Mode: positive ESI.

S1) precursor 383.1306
217.083 35 C13H13O3+
231.099 35 C14H15O3+
245.078 28 C14H13O4+
245.115 29 C15H17O3+
259.094 41 C15H15O4+
273.109 34 C16H17O4+
277.103 30 C15H17O5+
287.088 39 C16H15O5+
287.125 29 C17H19O4+
305.098 44
319.112 43
333.091 34
337.123 34
347.108 37 C18H19O7+
347.145 45
365.116 49
365.158 35
383.128 100 precursor
Interpretation: C18H23O9+; most likely C18H22O9 as [M+H]+. No structure assigned. Estimated probability 0.88. tR 3.9 min.

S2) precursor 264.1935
129.090 3 C7H13O2+
162.090 1
172.131 28 C9H18NO2+
176.105 1
190.084 1
190.120 1
204.063 2
204.100 2
204.136 3 C13H18NO+
218.114 2
232.058 1
232.094 3
232.131 5
232.150 1
246.073 1
246.109 2
246.144 1
264.193 100 precursor
Interpretation: C16H26NO2+; most likely C16H25NO2 as [M+H]+. No structure assigned. Estimated probability 0.71. tR 3.9 min.

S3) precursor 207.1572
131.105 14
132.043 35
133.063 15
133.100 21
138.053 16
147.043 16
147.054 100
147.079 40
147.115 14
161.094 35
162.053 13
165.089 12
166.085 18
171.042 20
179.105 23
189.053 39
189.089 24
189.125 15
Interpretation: Tentative composition C10H23O4+. The call may need more than this one scan. Much of the strong signal is not assigned to this ion. tR 3.9 min.

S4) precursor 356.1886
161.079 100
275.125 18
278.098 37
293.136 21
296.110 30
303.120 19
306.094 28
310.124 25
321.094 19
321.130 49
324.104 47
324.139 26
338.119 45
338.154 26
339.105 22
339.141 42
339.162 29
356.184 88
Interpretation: Neutral losses: NH3 to 339.162. Low-mass fragments fit 161.079 C7H13O4+. tR 3.9 min.

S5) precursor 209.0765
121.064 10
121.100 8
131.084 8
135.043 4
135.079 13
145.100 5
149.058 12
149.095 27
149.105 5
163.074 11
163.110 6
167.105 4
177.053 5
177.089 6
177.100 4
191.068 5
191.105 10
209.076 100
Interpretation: Tentative composition C9H14NaO4+. tR 4.0 min.

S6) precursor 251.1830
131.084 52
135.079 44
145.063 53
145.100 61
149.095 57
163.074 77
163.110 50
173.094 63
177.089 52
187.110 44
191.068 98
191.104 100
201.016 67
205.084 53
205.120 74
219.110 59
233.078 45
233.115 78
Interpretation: Tentative composition C12H27O5+. The call may need more than this one scan. Much of the strong signal is not assigned to this ion. tR 4.0 min.

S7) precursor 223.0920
121.064 21 C8H9O+
123.079 16 C8H11O+
135.079 33 C9H11O+
147.079 29 C10H11O+
149.022 12
149.058 12 C9H9O2+
149.095 15 C10H13O+
159.115 15
163.037 11
163.074 26 C10H11O2+
163.110 24
165.089 55 C10H13O2+
177.089 21
177.125 11
205.048 16
205.084 13
205.120 24
223.093 100 precursor
Interpretation: C10H16NaO4+; most likely C10H16O4 as [M+Na]+. No structure assigned. This scan alone may not settle the call. Estimated probability 0.77. tR 4.0 min.

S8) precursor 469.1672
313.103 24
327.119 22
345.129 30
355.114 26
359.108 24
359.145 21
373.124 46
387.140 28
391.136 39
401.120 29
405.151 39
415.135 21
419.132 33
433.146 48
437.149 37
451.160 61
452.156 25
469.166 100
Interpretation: Tentative composition C22H29O11+. tR 4.1 min.

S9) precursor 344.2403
123.116 15 C9H15+
128.106 4 C7H14NO+
161.079 2 C7H13O4+
184.168 3 C11H22NO+
185.163 1
231.099 1
249.110 1
263.125 1
277.104 1
281.135 1
291.120 1
295.115 1
309.094 1
309.130 2
312.105 1
327.105 1
327.140 2
344.239 100 precursor
Interpretation: Tentative composition C18H34NO5+. Estimated probability 0.54. tR 4.1 min.

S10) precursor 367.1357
201.089 21 C13H13O2+
215.104 24 C14H15O2+
229.083 22 C14H13O3+
243.099 28 C15H15O3+
261.109 23 C15H17O4+
271.093 24 C16H15O4+
275.124 24 C16H19O4+
281.198 26
289.103 31
303.118 29
303.155 20
321.128 28
331.114 22 C18H19O6+
331.149 19
335.122 23
349.122 38
349.162 22
367.134 100 precursor
Interpretation: C18H23O8+; most likely C18H22O8 as [M+H]+. No structure assigned. Estimated probability 0.94. tR 4.2 min.

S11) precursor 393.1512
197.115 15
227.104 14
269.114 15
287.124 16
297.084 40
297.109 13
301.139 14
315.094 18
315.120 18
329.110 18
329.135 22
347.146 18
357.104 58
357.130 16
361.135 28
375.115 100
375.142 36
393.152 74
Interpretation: C20H25O8+; most likely C20H24O8 as [M+H]+. No structure assigned. tR 4.2 min.

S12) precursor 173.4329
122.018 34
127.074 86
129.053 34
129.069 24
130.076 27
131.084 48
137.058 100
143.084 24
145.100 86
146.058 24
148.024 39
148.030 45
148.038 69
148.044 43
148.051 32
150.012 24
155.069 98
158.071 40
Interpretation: No confident match or formula. tR 4.2 min.

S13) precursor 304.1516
122.095 1
150.090 6 C9H12NO+
182.115 100 C10H16NO2+ from *C1CC2CCC(C1C(=O)OC)N2C
209.078 1
227.089 1
231.187 2
272.125 2
304.151 78 precursor
Interpretation: [M+H]+ of C17H21NO4, probably Cocaine, COC(=O)C1C(OC(=O)c2ccccc2)CC2CCC1N2C. Estimated probability 0.88. tR 4.2 min.
Possible structures for C17H21NO4 [M+H]+ (probability): 0.88 Cocaine, COC(=O)C1C(OC(=O)c2ccccc2)CC2CCC1N2C | 0.12 something else

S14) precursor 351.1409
203.104 22 C13H15O2+
213.089 23 C14H13O2+
217.084 22 C13H13O3+
227.104 30 C15H15O2+
231.099 30 C14H15O3+
238.974 37
245.115 40 C15H17O3+
255.099 23 C16H15O3+
259.130 23 C16H19O3+
273.108 36 C16H17O4+
287.125 36 C17H19O4+
305.134 37
315.119 27 C18H19O5+
319.126 35
319.889 70
333.127 53
333.167 23
351.139 100 precursor
Interpretation: C18H23O7+; most likely C18H22O7 as [M+H]+. No structure assigned. Estimated probability 0.94. tR 4.3 min.

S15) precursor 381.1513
215.104 24 C14H15O2+
229.120 25 C15H17O2+
243.099 27 C15H15O3+
257.114 35 C16H17O3+
261.108 20 C15H17O4+
271.093 24 C16H15O4+
275.124 28 C16H19O4+
285.109 32 C17H17O4+
289.140 21 C17H21O4+
299.124 25 C18H19O4+
303.118 44
317.134 45
331.115 24 C18H19O6+
335.143 24
345.129 34 C19H21O6+
349.136 42
363.138 54
381.150 100 precursor
Interpretation: C19H25O8+; most likely C19H24O8 as [M+H]+. No structure assigned. Estimated probability 0.88. tR 4.3 min.

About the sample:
Listed for the study as a whole: Synechococcus, environmental samples
Acquired on: Orbitrap Fusion
Preparation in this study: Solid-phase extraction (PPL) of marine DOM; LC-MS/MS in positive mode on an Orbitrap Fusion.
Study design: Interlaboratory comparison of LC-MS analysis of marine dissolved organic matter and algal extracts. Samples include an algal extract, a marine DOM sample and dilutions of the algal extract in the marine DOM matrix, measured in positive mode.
Material: algal extract diluted in marine DOM
Method: positive mode MS2, Orbitrap Fusion
Study: DOM Interlab-LCMS 2021 - lab20
Keywords: DOM, Inter-Lab study
Repository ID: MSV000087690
